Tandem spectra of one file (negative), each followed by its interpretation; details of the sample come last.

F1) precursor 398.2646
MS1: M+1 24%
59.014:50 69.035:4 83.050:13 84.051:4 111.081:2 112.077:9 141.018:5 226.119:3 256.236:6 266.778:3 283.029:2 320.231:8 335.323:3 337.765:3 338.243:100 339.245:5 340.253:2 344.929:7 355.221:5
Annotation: Ion formula probably C20H36N3O5-. Estimated probability 0.89. RT 4.7 min. Energy setting: 20.
Annotated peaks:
59.014 = C2H3O2-
83.050 = C5H7O-
112.077 = C6H10NO-
338.243 = C18H32N3O3- (C2H4O2 lost)

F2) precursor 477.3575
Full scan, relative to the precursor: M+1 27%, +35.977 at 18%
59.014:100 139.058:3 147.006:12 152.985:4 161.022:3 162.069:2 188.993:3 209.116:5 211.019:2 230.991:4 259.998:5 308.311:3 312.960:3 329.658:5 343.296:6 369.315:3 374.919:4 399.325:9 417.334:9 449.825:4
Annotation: Small ions: 59.014 C2H3O2-. Ranked ion formulas (unconfirmed): C23H50N4O4P- (score 0.53, explains 73%). If right, neutral C23H51N4O4P, [M-H]-. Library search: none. RT 4.7 min. Energy setting: 20.

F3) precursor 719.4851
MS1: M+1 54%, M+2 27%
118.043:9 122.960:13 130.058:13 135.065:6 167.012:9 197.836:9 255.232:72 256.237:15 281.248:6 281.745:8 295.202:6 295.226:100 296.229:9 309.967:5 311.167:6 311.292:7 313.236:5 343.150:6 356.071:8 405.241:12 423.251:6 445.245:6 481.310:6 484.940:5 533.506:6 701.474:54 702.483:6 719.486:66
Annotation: Ion formula probably C38H72O10P-. Estimated probability 0.74. RT 4.7 min. Energy setting: 20.
Annotated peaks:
135.065 = C5H11O4-
255.232 = C16H31O2-
281.248 = C18H33O2-
295.226 = C18H31O3-
405.241 = C20H38O6P-
423.251 = C20H40O7P-
701.474 = C38H70O9P- (H2O lost)
719.486 = C38H72O10P- (precursor)

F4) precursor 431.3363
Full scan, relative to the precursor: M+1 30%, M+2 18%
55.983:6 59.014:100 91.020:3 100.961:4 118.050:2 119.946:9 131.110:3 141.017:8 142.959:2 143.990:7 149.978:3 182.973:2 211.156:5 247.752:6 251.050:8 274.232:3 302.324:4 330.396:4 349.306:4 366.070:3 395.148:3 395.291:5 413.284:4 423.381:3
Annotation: Ion formula probably C24H47O6-. Estimated probability 0.69. RT 4.7 min. Energy setting: 20.
Annotated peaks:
59.014 = C2H3O2-

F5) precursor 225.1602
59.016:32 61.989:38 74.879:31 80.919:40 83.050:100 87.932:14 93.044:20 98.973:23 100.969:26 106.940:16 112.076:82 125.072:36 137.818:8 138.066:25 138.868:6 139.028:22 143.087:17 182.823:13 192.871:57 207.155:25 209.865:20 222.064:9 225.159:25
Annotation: Ion formula probably C12H21N2O2-. Some main peaks are unassigned, so the spectrum may be mixed. RT 4.8 min. Energy setting: 20.

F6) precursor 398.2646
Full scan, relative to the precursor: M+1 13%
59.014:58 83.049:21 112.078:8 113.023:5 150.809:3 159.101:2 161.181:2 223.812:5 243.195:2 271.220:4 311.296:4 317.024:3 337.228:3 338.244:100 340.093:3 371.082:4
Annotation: Ion formula probably C20H36N3O5-. This scan alone may not settle the call. Estimated probability 0.88. RT 4.8 min. Energy setting: 20.
Annotated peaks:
59.014 = C2H3O2-
83.049 = C5H7O-
338.244 = C18H32N3O3- (C2H4O2 lost)

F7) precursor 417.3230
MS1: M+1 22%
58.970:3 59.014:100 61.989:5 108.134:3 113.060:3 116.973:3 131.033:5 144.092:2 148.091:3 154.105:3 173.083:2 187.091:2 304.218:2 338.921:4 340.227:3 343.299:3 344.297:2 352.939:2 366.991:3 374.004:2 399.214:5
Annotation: Small ions: 59.014 C2H3O2-. Ranked ion formulas (unconfirmed): C23H45O6- (score 0.32, explains 23%); C24H41N4O2- (score 0.11, explains 35%). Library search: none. RT 4.8 min. Energy setting: 20.

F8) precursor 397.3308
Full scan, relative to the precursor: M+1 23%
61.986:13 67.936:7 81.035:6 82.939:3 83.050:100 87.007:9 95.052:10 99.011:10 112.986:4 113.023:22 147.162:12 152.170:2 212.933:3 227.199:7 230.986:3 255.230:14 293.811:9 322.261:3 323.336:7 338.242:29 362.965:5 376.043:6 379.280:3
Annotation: Ion formula probably C24H45O4-. Estimated probability 0.81. RT 4.8 min. Energy setting: 20.
Annotated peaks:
83.050 = C5H7O-

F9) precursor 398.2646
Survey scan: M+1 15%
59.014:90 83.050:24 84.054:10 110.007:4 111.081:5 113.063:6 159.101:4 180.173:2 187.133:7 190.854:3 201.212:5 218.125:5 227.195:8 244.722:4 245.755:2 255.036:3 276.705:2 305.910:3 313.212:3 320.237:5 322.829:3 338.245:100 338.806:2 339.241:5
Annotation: Ion formula probably C20H36N3O5-. This scan alone may not settle the call. Estimated probability 0.88. RT 4.8 min. Energy setting: 20.
Annotated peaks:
59.014 = C2H3O2-
83.050 = C5H7O-
111.081 = C7H11O-
187.133 = C10H19O3-
338.245 = C18H32N3O3- (C2H4O2 lost)

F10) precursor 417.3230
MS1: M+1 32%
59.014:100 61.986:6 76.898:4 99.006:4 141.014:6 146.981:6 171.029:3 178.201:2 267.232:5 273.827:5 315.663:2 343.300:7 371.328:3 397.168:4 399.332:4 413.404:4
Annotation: Small ions: 59.014 C2H3O2-. Ranked ion formulas (unconfirmed): C23H45O6- (score 0.14, explains 27%); C24H41N4O2- (score 0.10, explains 35%). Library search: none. RT 4.8 min. Energy setting: 20.

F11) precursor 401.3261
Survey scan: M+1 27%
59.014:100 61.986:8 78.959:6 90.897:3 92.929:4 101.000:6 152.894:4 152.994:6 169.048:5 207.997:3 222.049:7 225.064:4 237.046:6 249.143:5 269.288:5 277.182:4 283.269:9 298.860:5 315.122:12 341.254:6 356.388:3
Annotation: Ion formula probably C23H45O5-. Estimated probability 0.64. RT 4.9 min. Energy setting: 20.
Annotated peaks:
59.014 = C2H3O2-

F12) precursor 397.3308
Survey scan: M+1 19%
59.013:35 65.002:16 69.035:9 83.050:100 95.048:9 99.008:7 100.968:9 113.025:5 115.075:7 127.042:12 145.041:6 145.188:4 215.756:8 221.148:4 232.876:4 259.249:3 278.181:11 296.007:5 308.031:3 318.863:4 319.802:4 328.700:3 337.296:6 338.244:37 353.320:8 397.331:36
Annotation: Ion formula probably C24H45O4-. Class: Fatty Acyls. Estimated probability 0.83. RT 4.9 min. Energy setting: 20.
Annotated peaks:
59.013 = C2H3O2-
65.002 = C4HO-
69.035 = C4H5O-
83.050 = C5H7O-
99.008 = C4H3O3-
113.025 = C5H5O3-
397.331 = C24H45O4- (precursor)
Candidates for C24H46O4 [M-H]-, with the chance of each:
6-octadecoxy-6-oxohexanoic acid, CCCCCCCCCCCCCCCCCCOC(=O)CCCCC(=O)O, p=0.14
6-oxo-6-(2-pentyltridecoxy)hexanoic acid, CCCCCCCCCCCC(CCCCC)COC(=O)CCCCC(=O)O, p=0.04
6-(16-methylheptadecoxy)-6-oxohexanoic acid, CC(C)CCCCCCCCCCCCCCCOC(=O)CCCCC(=O)O, p=0.03
something else, p=0.79

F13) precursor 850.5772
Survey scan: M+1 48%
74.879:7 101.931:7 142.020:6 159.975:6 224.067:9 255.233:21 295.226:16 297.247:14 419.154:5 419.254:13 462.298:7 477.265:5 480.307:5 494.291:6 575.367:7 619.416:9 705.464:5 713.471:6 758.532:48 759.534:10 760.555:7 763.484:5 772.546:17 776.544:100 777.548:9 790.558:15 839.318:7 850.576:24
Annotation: A weak lead: PS 36:0, C42H82NO10P, [M+CH3COO]-. Estimated probability 0.69. RT 4.9 min. Energy setting: 20.
Annotated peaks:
255.233 = C16H31O2-
295.226 = C18H31O3-
297.247 = C21H31N-•
419.254 = C21H40O6P-
480.307 = C23H47NO7P-
619.416 = C29H64O11P-
758.532 = C41H77NO9P- (C3H8O3 lost)
776.544 = C41H79NO10P- (C3H6O2 lost)
790.558 = C42H81NO10P- (C2H4O2 lost)
850.576 = C44H85NO12P- (precursor)

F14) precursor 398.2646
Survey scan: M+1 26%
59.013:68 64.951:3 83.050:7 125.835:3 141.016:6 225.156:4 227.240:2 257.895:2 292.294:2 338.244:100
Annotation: Ion formula probably C20H36N3O5-. This scan alone may not settle the call. Estimated probability 0.88. RT 4.9 min. Energy setting: 20.
Annotated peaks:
59.013 = C2H3O2-
83.050 = C5H7O-
338.244 = C18H32N3O3- (C2H4O2 lost)

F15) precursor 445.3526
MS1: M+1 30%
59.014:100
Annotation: Ion formula probably C25H49O6-. Estimated probability 0.52. RT 4.9 min. Energy setting: 20.
Annotated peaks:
59.014 = C2H3O2-

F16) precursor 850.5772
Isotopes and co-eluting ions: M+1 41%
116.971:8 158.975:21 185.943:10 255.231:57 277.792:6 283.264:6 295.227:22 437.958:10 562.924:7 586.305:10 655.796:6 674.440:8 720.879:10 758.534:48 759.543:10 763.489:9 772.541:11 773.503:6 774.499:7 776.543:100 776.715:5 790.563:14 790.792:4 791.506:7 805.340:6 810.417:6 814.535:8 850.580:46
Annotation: A weak lead: PS 36:0, C42H82NO10P, [M+CH3COO]-. Estimated probability 0.57. RT 5.0 min. Energy setting: 20.
Annotated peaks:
185.943 = CHNO8P-
255.231 = C16H31O2-
283.264 = C18H35O2-
295.227 = C18H31O3-
674.440 = C35H65NO9P-
758.534 = C41H77NO9P- (C3H8O3 lost)
776.543 = C41H79NO10P- (C3H6O2 lost)
791.506 = C41H76O12P- (C3H9N lost)
850.580 = C44H85NO12P- (precursor)

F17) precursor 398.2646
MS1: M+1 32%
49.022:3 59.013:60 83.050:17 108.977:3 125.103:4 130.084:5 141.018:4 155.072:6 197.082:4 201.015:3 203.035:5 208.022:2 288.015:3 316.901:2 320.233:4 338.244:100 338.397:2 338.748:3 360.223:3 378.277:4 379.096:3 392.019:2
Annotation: Ion formula probably C20H36N3O5-. This scan alone may not settle the call. Estimated probability 0.88. RT 5.0 min. Energy setting: 20.
Annotated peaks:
59.013 = C2H3O2-
83.050 = C5H7O-
197.082 = C10H13O4-
203.035 = C11H7O4-
320.233 = C18H30N3O2- (C2H6O3 lost)
338.244 = C18H32N3O3- (C2H4O2 lost)

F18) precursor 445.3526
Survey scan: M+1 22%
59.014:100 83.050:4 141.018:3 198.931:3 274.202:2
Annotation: Ion formula probably C25H49O6-. This scan alone may not settle the call. Estimated probability 0.77. RT 5.0 min. Energy setting: 20.
Annotated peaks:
59.014 = C2H3O2-
83.050 = C5H7O-

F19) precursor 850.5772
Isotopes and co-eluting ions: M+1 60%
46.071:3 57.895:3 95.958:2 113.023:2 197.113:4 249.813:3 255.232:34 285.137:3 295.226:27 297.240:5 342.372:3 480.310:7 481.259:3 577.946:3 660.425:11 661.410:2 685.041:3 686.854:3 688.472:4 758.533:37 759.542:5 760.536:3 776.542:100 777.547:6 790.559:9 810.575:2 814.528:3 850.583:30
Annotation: A weak lead: PC 34:1;O2, C42H82NO10P, [M+CH3COO]-. Estimated probability 0.55. RT 5.0 min. Energy setting: 20.
Annotated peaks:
255.232 = C16H31O2-
480.310 = C23H47NO7P-
660.425 = C34H63NO9P-
758.533 = C41H77NO9P- (C3H8O3 lost)
776.542 = C41H79NO10P- (C3H6O2 lost)
790.559 = C42H81NO10P- (C2H4O2 lost)
850.583 = C44H85NO12P- (precursor)

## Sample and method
Organism listed for the study: Mesocricetus auratus
Acquired on: Agilent 6545 QTOF
Preparation in this study: Right brain hemisphere snap-frozen, lipids extracted at CEMBIO; reversed-phase UHPLC (Poroshell 120 EC-C18) with Agilent 6545 QTOF-MS, positive and negative ESI, iterative MS/MS.
Sample: material: Brain; chromatography: Reversed phase; Agilent InfinityLab Poroshell 120 EC-C18 (100 x 3mm,2.7um)
Title: Advanced Lipidomics Using UHPLC-ESI-QTOF-MS/MS Reveals Novel Lipids in Hibernating Syrian Hamsters
Accession: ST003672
